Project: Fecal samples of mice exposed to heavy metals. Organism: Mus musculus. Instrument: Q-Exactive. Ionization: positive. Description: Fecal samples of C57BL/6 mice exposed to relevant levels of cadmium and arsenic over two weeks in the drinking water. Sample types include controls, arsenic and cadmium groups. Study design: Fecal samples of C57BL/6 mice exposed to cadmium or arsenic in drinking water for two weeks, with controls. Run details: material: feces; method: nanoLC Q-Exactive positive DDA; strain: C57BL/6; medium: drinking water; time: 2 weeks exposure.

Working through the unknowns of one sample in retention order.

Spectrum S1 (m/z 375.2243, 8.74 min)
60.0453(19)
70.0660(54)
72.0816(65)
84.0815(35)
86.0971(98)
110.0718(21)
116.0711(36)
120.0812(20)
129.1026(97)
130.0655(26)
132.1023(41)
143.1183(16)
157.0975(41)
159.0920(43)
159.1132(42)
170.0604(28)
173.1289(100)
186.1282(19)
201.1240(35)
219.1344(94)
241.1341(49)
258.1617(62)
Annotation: C16H31N4O6+; most likely C16H30N4O6 as [M+H]+. No structure assigned.
Assigned peaks: 258.1617: C15H20N3O+ | 241.1341: C15H17N2O+ | 219.1344: C9H19N2O4+ | 201.1240: C9H17N2O3+ | 186.1282: C13H16N+ | 173.1289: C8H17N2O2+ | 170.0604: C11H8NO+ | 159.1132: C7H15N2O2+ | 159.0920: C10H11N2+ | 157.0975: C7H13N2O2+ | 143.1183: C7H15N2O+ | 132.1023: C6H14NO2+ | 130.0655: C9H8N+ | 129.1026: C6H13N2O+ | 120.0812: C8H10N+ | 116.0711: C5H10NO2+ | 110.0718: C5H8N3+ | 86.0971: C5H12N+ | 84.0815: C5H10N+ | 72.0816: C4H10N+ | 70.0660: C4H8N+ | 60.0453: C2H6NO+

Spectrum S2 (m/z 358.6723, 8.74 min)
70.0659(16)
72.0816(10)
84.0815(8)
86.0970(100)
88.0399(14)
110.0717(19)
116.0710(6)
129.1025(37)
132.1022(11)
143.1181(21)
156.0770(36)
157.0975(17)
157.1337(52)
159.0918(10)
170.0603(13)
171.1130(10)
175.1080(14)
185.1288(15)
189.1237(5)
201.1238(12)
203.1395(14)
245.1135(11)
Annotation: By mass alone: 156.0770 C6H10N3O2+, 116.0710 C5H10NO2+, 110.0717 C5H8N3+, 88.0399 C3H6NO2+, 86.0970 C5H12N+, 84.0815 C5H10N+, 72.0816 C4H10N+, 70.0659 C4H8N+. Possible markers: 110.0717 (histidine immonium), 86.0970 (leucine or isoleucine immonium), 70.0659 (proline immonium). Formula: undetermined. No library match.

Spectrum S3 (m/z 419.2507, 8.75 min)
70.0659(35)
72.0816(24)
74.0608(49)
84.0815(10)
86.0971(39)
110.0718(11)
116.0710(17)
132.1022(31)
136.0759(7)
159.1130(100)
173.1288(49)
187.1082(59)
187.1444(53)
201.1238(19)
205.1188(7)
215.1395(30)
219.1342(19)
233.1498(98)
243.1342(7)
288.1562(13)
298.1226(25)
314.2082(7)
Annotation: C18H35N4O7+; most likely C18H34N4O7 as [M+H]+. No structure assigned.
Assigned peaks: 314.2082: C15H28N3O4+ | 288.1562: C12H22N3O5+ | 243.1342: C11H19N2O4+ | 233.1498: C10H21N2O4+ | 219.1342: C9H19N2O4+ | 215.1395: C10H19N2O3+ | 205.1188: C8H17N2O4+ | 201.1238: C9H17N2O3+ | 187.1444: C9H19N2O2+ | 187.1082: C8H15N2O3+ | 173.1288: C8H17N2O2+ | 159.1130: C7H15N2O2+ | 136.0759: C8H10NO+ | 132.1022: C6H14NO2+ | 116.0710: C5H10NO2+ | 110.0718: C5H8N3+ | 86.0971: C5H12N+ | 84.0815: C5H10N+ | 74.0608: C3H8NO+ | 72.0816: C4H10N+ | 70.0659: C4H8N+

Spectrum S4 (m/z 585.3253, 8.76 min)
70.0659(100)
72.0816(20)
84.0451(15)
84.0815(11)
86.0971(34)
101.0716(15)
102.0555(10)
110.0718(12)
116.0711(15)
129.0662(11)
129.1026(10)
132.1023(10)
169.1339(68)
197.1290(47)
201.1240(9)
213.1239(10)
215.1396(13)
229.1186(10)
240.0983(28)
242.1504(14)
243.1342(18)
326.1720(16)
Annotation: Best ion formula, uncertain: C26H45N6O9+.
Assigned peaks: 326.1720: C15H24N3O5+ | 243.1342: C11H19N2O4+ | 242.1504: C11H20N3O3+ | 240.0983: C10H14N3O4+ | 229.1186: C10H17N2O4+ | 215.1396: C10H19N2O3+ | 213.1239: C10H17N2O3+ | 201.1240: C9H17N2O3+ | 197.1290: C10H17N2O2+ | 169.1339: C9H17N2O+ | 132.1023: C6H14NO2+ | 129.1026: C6H13N2O+ | 129.0662: C5H9N2O2+ | 116.0711: C5H10NO2+ | 110.0718: C5H8N3+ | 102.0555: C4H8NO2+ | 101.0716: C4H9N2O+ | 86.0971: C5H12N+ | 84.0815: C5H10N+ | 84.0451: C4H6NO+ | 72.0816: C4H10N+ | 70.0659: C4H8N+

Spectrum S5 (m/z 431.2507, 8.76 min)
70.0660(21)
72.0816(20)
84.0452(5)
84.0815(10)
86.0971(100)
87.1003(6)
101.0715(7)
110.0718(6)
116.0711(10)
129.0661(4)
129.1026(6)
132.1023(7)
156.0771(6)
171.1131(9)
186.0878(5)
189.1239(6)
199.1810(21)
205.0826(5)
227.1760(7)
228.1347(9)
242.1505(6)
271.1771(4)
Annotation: Tentatively CCC(C)C(N)C(=O)NC(C)C(=O)NC(C(=O)NC(CCC(=O)O)C(=O)O)C(C)C or a related isomer (C19H34N4O7, [M+H]+).
Assigned peaks: 271.1771: C12H23N4O3+ | 242.1505: C11H20N3O3+ | 228.1347: C10H18N3O3+ | 227.1760: C12H23N2O2+ | 205.0826: C7H13N2O5+ | 199.1810: C11H23N2O+ | 189.1239: C8H17N2O3+ | 186.0878: C7H12N3O3+ | 171.1131: C8H15N2O2+ | 156.0771: C6H10N3O2+ | 132.1023: C6H14NO2+ | 129.1026: C6H13N2O+ | 116.0711: C5H10NO2+ | 110.0718: C5H8N3+ | 101.0715: C4H9N2O+ | 86.0971: C5H12N+ | 84.0815: C5H10N+ | 84.0452: C4H6NO+ | 72.0816: C4H10N+ | 70.0660: C4H8N+

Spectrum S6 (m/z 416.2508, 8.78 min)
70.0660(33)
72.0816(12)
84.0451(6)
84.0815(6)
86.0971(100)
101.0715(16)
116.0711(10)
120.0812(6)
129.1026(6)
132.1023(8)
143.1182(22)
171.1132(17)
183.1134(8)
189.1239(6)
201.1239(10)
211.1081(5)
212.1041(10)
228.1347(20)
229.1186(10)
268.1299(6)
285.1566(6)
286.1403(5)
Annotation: C18H34N5O6+; most likely C18H33N5O6 as [M+H]+. No structure assigned. Likely class: Polypeptides.
Assigned peaks: 286.1403: C12H20N3O5+ | 285.1566: C12H21N4O4+ | 268.1299: C12H18N3O4+ | 229.1186: C10H17N2O4+ | 228.1347: C10H18N3O3+ | 212.1041: C9H14N3O3+ | 211.1081: C10H15N2O3+ | 201.1239: C9H17N2O3+ | 189.1239: C8H17N2O3+ | 183.1134: C9H15N2O2+ | 171.1132: C8H15N2O2+ | 143.1182: C7H15N2O+ | 132.1023: C6H14NO2+ | 129.1026: C6H13N2O+ | 120.0812: C8H10N+ | 116.0711: C5H10NO2+ | 101.0715: C4H9N2O+ | 86.0971: C5H12N+ | 84.0815: C5H10N+ | 84.0451: C4H6NO+ | 72.0816: C4H10N+ | 70.0660: C4H8N+

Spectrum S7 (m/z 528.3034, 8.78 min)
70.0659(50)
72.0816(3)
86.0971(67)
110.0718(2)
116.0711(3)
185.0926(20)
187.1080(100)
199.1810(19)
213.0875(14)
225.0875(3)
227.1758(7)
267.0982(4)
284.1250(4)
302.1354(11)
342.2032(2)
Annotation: C24H42N5O8+; most likely C24H41N5O8 as [M+H]+. No structure assigned. Likely class: Polypeptides.
Assigned peaks: 302.1354: C12H20N3O6+ | 267.0982: C12H15N2O5+ | 227.1758: C12H23N2O2+ | 213.0875: C9H13N2O4+ | 199.1810: C11H23N2O+ | 187.1080: C8H15N2O3+ | 185.0926: C8H13N2O3+ | 86.0971: C5H12N+ | 70.0659: C4H8N+

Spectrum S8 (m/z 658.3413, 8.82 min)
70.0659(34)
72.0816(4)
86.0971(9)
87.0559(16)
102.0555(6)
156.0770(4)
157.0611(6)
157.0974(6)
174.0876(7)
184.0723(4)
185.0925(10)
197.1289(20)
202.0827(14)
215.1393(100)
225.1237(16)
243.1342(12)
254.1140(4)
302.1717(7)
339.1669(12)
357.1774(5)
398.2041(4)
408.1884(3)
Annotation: By mass alone: 174.0876 C6H12N3O3+, 157.0611 C6H9N2O3+, 102.0555 C4H8NO2+, 87.0559 C3H7N2O+, 86.0971 C5H12N+, 70.0659 C4H8N+. Possible markers: 70.0659 (proline immonium). Formula: undetermined. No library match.
